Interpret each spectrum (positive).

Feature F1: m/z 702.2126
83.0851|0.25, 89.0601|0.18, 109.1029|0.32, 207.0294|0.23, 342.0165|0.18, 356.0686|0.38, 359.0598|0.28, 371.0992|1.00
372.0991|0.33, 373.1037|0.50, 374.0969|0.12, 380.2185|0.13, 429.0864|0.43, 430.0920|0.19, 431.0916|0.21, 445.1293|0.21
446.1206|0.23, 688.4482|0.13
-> Small ions: 89.0601 C4H9O2+, 83.0851 C6H11+. Possible markers: 89.0601 (polyethylene glycol unit). RT = 11.0 min

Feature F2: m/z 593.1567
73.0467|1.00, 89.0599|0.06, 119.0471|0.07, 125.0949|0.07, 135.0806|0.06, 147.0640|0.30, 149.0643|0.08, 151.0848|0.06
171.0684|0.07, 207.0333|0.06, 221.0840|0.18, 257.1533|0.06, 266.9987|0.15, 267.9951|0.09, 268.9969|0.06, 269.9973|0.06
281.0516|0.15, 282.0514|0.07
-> Small ions: 135.0806 C9H11O+, 89.0599 C4H9O2+. RT = 8.6 min

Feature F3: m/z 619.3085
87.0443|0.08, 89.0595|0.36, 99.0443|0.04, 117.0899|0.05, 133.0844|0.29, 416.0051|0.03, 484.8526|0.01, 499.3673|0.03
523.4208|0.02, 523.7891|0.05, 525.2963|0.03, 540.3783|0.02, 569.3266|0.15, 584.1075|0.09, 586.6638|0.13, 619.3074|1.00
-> Small ions: 99.0443 C5H7O2+, 89.0595 C4H9O2+, 87.0443 C4H7O2+. Possible markers: 89.0595 (polyethylene glycol unit). RT = 3.5 min

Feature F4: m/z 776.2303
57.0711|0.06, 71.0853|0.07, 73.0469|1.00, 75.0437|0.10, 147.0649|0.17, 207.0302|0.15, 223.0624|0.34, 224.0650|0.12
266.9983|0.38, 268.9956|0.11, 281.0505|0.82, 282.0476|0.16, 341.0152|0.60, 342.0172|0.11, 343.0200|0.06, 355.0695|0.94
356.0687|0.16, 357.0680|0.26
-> Small ions: 75.0437 C3H7O2+, 71.0853 C5H11+. RT = 10.1 min

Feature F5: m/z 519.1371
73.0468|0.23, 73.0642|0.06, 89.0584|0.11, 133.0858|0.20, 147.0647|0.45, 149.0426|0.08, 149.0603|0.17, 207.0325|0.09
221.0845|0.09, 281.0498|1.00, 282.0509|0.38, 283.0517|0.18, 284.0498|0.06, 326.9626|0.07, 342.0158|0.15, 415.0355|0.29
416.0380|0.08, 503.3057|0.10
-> Likely siloxane background ion. RT = 7.3 min

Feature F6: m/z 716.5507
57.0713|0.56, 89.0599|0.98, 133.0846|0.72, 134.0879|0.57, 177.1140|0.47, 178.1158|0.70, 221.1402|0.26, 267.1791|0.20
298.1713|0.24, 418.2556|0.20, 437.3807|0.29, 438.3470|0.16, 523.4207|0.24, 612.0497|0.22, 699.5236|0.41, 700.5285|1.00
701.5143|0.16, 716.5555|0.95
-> Tentative composition C36H78NO12+. RT = 4.0 min

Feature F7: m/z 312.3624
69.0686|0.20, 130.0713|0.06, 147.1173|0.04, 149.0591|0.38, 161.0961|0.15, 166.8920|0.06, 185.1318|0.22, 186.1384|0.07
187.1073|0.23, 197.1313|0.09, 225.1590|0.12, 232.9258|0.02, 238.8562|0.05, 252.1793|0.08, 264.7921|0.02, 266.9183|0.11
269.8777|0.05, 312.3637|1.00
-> Tentative composition C21H46N+. A better scan would help confirm this. Much of the strong signal is not assigned to this ion. RT = 1.2 min

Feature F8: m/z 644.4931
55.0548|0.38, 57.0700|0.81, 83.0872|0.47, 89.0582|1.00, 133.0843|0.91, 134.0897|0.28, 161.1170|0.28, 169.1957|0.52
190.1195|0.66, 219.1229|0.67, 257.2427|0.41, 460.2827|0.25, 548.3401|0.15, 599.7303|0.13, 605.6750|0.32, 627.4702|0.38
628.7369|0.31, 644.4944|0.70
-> Tentative composition C32H70NO11+. RT = 2.4 min

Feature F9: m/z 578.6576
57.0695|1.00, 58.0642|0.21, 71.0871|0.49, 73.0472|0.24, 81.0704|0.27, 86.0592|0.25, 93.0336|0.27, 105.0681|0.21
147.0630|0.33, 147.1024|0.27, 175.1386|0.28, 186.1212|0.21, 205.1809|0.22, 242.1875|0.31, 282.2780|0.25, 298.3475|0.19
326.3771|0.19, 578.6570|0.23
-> Small ions: 93.0336 C6H5O+, 86.0592 C4H8NO+, 81.0704 C6H9+, 58.0642 C3H8N+, 57.0695 C4H9+. RT = 9.3 min

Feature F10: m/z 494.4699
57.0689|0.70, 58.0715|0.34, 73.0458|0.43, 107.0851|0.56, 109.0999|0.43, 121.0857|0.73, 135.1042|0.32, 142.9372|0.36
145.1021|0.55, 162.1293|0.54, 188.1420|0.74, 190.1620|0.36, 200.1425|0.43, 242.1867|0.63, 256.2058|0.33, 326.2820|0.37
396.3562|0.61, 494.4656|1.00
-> Small ions: 121.0857 C5H13O3+, 107.0851 C8H11+. RT = 8.1 min

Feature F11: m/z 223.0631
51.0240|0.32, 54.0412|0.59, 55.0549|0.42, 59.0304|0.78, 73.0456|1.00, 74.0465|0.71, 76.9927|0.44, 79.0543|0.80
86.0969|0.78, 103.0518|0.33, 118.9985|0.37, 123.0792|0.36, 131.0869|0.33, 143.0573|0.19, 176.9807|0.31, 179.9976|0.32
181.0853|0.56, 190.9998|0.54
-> Small ions: 79.0543 C6H7+, 55.0549 C4H7+. RT = 6.2 min

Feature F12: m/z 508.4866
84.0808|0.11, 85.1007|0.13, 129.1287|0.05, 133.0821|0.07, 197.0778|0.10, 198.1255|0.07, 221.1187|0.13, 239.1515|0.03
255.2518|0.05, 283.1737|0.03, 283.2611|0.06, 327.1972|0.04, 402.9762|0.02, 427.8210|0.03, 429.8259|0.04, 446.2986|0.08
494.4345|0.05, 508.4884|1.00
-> Small ions: 85.1007 C6H13+, 84.0808 C5H10N+. Possible markers: 84.0808 (lysine or pipecolate immonium). Tentative formulas, best first: C36H62N+ (26% of fragment height). RT = 8.3 min

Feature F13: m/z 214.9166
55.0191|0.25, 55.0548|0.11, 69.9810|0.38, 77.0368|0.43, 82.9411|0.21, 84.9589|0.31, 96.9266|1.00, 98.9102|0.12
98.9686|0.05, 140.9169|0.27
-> Likely inorganic or metal-containing ion. RT = 0.9 min

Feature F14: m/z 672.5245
57.0702|1.00 C4H9+, 67.0530|0.15, 71.0838|0.16, 74.0681|0.07, 87.0436|0.20 C4H7O2+, 89.0600|0.55 C4H9O2+, 142.0762|0.05, 211.1433|0.13
311.2933|0.20 C20H39O2+
-> Likely formula C34H70O11 ([M+NH4]+, ion C34H74NO11+). RT = 4.0 min.
Ranked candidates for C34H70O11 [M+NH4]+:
  46% CCCCCCCCCCCCCCOCCOCCOCCOCCOCCOCCOCCOCCOCCOCCO
  9% CCCCCCCCCCCCOCCOCCOCCOCCOCCOCCOCCOCCOCCOCCOCC
  45% something else

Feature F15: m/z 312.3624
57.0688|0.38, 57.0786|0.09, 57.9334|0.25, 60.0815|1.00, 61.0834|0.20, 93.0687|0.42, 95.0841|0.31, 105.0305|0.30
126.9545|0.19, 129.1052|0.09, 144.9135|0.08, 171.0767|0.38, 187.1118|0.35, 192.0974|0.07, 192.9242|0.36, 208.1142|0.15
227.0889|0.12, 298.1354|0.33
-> Tentative composition C21H46N+. Much of the strong signal is not assigned to this ion. RT = 1.6 min

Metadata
Mass spectrometer: 6545 Q-TOF LC/MS
Method: Agilent 6545 Q-TOF LC/MS
Run type: blank
Study: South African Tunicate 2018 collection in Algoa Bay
